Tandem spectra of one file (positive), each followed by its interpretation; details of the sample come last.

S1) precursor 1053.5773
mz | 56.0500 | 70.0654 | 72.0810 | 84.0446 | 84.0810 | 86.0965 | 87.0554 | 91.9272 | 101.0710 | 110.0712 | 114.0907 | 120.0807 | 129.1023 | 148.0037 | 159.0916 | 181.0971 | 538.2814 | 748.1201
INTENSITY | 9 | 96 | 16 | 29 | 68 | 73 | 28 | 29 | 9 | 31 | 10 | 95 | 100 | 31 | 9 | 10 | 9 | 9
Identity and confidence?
Tentative composition C52H90N2NaO14S2+. This ion alone may not settle the call. Estimated probability 0.85. Retention 4.2 min.

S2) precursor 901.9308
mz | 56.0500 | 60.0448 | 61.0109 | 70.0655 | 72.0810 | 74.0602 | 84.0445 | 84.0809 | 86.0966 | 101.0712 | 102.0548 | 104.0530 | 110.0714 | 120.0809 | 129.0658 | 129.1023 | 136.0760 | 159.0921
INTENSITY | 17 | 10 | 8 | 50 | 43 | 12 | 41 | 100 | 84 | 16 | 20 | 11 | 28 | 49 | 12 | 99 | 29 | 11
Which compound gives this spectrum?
By mass alone: 129.1023 C6H13N2O+, 120.0809 C8H10N+, 86.0966 C5H12N+, 84.0809 C5H10N+, 70.0655 C4H8N+. Commonly read as 120.0809 (phenylalanine immonium), 86.0966 (leucine or isoleucine immonium), 84.0809 (lysine or pipecolate immonium), though other structures fit. No confident formula. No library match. Retention 4.3 min.

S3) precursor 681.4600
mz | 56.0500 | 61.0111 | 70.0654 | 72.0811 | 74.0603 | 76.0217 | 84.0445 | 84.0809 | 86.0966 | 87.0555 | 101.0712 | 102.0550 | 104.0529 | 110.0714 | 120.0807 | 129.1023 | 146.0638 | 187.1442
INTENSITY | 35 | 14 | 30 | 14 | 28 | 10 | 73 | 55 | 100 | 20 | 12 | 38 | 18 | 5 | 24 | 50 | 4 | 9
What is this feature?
By mass alone: 129.1023 C6H13N2O+, 102.0550 C4H8NO2+, 86.0966 C5H12N+, 84.0809 C5H10N+, 84.0445 C4H6NO+. Commonly read as 86.0966 (leucine or isoleucine immonium), 84.0809 (lysine or pipecolate immonium), 84.0445 (glutamate or glutamine fragment), though other structures fit. No confident formula. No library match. Retention 4.3 min.

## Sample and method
Organism: Mus musculus
Acquired on: Q Exactive
Study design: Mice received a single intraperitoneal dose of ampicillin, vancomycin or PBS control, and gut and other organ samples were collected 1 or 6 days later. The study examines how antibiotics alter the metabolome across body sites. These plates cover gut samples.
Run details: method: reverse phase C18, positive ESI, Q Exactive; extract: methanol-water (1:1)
Project: ABX 3D Mouse Plates 1-16
Repository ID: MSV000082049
